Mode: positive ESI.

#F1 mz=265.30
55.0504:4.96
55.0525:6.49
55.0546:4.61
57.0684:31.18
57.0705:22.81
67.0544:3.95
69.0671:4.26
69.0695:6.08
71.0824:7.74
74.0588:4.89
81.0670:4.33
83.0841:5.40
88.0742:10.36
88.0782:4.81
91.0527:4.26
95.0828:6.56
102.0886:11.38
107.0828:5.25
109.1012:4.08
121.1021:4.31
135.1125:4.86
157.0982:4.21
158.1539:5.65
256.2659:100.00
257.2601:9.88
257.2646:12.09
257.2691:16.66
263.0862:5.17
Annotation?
Unassigned. It comes off at 25.5 min.

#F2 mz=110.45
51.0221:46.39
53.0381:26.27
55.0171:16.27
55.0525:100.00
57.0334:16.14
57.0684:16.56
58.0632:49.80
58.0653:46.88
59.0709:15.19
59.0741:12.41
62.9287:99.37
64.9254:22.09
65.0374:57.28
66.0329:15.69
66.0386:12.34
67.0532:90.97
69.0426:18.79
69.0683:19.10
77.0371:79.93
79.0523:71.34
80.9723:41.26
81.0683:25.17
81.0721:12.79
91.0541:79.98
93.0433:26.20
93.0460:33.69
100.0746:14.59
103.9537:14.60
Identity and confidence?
No annotation. It comes off at 25.5 min.

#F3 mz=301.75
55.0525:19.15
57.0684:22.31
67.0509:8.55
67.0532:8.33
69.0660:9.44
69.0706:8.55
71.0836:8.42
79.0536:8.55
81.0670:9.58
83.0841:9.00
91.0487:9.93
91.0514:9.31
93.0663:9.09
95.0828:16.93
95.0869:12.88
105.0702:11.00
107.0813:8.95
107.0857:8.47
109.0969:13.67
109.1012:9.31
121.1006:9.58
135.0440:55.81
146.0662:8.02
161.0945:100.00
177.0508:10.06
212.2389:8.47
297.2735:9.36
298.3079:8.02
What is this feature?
No annotation. It comes off at 25.5 min.

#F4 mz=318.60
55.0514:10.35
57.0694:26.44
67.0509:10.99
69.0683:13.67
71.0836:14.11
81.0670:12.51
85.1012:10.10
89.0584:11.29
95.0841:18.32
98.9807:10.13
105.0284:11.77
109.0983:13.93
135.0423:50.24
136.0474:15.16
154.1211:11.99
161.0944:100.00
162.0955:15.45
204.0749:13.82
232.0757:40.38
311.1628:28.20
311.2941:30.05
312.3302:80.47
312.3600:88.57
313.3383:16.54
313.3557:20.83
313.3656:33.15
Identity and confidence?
Fragments with one fitting formula: 85.1012 C6H13+. It comes off at 25.5 min.

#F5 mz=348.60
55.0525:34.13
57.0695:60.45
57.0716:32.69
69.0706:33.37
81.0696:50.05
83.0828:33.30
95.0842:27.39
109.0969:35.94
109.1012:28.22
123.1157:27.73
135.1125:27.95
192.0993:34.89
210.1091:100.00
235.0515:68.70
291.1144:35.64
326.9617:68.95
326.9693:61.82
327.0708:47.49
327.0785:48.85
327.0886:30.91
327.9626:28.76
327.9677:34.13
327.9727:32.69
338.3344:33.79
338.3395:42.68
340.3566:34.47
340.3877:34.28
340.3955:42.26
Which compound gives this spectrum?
Fragments with one fitting formula: 135.1125 C5H15N2O2+, 109.1012 C8H13+, 81.0696 C6H9+, 57.0695 C4H9+. It comes off at 25.5 min.

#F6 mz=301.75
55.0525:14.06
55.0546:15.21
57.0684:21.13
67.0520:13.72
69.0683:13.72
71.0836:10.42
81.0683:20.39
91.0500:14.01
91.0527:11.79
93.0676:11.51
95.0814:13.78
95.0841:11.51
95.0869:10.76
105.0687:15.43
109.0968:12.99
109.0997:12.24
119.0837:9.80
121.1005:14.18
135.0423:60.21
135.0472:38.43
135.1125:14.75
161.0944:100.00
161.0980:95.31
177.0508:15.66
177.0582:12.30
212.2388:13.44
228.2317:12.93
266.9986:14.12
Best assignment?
Fragments with one fitting formula: 55.0546 C4H7+. It comes off at 25.5 min.

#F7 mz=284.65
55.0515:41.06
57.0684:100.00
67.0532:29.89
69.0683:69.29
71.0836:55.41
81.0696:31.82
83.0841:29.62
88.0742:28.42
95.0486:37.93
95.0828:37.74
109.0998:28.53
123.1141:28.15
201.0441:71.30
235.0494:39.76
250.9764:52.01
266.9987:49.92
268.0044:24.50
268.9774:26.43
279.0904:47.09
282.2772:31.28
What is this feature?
Fragments with one fitting formula: 81.0696 C6H9+. It comes off at 25.5 min.

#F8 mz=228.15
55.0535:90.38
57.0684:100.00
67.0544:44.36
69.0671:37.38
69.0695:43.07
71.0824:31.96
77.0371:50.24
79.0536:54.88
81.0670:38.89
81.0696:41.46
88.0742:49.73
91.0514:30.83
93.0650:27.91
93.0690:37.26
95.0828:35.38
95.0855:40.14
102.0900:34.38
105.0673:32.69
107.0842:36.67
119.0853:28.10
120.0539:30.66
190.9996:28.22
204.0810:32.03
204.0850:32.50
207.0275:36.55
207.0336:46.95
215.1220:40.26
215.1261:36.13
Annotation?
Fragments with one fitting formula: 119.0853 C9H11+, 95.0855 C7H11+, 81.0696 C6H9+, 69.0695 C5H9+, 67.0544 C5H7+. It comes off at 25.5 min.

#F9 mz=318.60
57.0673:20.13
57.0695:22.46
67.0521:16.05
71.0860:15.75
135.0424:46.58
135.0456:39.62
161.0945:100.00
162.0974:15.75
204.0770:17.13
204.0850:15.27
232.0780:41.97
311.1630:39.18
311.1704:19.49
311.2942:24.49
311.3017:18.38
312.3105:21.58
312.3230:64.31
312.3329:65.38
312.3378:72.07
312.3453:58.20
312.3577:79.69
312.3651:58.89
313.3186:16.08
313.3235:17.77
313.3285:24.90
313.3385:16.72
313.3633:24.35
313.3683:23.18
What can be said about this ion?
Fragments with one fitting formula: 71.0860 C5H11+, 57.0695 C4H9+. It comes off at 25.5 min.

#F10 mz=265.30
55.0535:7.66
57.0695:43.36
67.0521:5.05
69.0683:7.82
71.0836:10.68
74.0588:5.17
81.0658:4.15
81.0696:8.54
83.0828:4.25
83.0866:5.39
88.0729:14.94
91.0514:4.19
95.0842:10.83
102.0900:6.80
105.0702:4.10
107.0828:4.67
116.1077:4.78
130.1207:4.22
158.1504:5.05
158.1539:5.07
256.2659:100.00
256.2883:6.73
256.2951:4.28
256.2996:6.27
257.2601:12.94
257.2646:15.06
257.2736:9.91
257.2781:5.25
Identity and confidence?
Fragments with one fitting formula: 57.0695 C4H9+. It comes off at 25.5 min.

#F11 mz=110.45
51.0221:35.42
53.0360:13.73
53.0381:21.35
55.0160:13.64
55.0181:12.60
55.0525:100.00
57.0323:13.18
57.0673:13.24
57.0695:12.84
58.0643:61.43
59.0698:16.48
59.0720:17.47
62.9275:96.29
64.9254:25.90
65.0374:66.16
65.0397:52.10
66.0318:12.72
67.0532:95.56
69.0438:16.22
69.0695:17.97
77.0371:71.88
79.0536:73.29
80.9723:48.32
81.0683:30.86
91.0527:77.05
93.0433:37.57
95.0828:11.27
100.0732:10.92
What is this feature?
No confident match or formula. It comes off at 25.5 min.

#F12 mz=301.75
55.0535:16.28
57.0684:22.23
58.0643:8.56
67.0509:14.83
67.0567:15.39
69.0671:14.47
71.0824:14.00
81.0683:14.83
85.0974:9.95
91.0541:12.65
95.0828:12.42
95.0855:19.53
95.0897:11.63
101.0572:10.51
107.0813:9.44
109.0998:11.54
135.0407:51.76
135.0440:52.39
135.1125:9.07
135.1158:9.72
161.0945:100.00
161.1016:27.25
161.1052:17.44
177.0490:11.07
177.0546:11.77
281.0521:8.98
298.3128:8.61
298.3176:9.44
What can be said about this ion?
Fragments with one fitting formula: 95.0855 C7H11+, 91.0541 C7H7+. It comes off at 25.5 min.

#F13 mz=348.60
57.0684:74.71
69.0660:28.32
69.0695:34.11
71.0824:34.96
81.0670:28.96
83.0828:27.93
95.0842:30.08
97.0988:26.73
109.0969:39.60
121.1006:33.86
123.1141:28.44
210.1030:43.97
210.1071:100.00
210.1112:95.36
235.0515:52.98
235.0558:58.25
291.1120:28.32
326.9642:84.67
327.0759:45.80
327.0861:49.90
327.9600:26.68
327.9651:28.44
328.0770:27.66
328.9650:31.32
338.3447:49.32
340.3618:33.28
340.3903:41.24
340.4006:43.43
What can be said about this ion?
Fragments with one fitting formula: 69.0695 C5H9+. It comes off at 25.5 min.

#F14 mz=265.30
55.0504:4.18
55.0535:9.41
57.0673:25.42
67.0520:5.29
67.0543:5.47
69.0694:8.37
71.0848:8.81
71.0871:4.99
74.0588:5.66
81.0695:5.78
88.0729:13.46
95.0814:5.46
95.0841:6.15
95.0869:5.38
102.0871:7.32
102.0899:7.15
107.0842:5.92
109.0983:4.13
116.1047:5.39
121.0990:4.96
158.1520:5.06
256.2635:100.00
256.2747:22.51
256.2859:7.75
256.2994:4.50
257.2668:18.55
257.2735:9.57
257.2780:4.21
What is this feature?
Unassigned. It comes off at 25.5 min.

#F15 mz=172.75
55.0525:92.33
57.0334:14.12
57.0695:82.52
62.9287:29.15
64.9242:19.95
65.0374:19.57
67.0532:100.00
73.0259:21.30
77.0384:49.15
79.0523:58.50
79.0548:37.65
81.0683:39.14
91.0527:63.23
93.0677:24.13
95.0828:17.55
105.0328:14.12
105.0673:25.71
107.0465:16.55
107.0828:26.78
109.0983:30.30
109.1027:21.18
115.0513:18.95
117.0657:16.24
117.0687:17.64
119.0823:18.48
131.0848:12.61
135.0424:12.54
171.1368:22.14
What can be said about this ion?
No annotation. It comes off at 25.5 min.

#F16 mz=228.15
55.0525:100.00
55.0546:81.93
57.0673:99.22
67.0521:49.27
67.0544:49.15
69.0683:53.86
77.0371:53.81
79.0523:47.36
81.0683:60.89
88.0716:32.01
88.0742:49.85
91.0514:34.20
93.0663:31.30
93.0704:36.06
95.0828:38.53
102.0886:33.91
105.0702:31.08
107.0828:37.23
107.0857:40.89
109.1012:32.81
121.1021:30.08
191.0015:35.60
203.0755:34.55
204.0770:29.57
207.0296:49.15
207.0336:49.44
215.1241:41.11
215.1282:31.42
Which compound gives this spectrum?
Fragments with one fitting formula: 109.1012 C8H13+, 107.0857 C8H11+, 105.0702 C8H9+, 93.0704 C7H9+, 67.0544 C5H7+, 55.0546 C4H7+. It comes off at 25.5 min.

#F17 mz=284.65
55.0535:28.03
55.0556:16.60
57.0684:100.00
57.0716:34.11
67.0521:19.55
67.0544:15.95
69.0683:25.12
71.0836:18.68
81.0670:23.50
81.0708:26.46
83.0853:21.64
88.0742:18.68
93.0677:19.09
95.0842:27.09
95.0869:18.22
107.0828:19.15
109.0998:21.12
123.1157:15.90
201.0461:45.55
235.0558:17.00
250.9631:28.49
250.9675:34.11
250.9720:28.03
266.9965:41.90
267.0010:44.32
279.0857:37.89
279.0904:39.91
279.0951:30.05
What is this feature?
Fragments with one fitting formula: 83.0853 C6H11+, 67.0544 C5H7+. It comes off at 25.5 min.

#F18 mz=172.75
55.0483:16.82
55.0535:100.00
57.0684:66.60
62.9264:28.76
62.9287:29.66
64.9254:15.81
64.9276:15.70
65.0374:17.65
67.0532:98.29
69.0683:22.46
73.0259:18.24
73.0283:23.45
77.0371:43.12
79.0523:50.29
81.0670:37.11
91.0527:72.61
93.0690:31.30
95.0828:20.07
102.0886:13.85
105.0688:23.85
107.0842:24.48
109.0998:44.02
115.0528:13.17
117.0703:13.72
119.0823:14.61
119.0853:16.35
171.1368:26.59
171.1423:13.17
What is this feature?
Unknown. It comes off at 25.5 min.

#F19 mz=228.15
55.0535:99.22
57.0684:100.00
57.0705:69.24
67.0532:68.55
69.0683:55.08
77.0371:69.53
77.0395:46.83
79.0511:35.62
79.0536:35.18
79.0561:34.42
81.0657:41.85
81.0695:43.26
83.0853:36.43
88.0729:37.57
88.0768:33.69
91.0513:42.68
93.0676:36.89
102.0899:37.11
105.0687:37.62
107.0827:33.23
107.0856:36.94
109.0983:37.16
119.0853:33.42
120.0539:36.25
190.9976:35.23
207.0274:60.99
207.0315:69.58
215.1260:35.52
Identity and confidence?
Fragments with one fitting formula: 119.0853 C9H11+, 107.0856 C8H11+, 83.0853 C6H11+, 81.0695 C6H9+. It comes off at 25.5 min.

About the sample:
Source given for the study: Water
Material: drinking water passive sampler extract
Method: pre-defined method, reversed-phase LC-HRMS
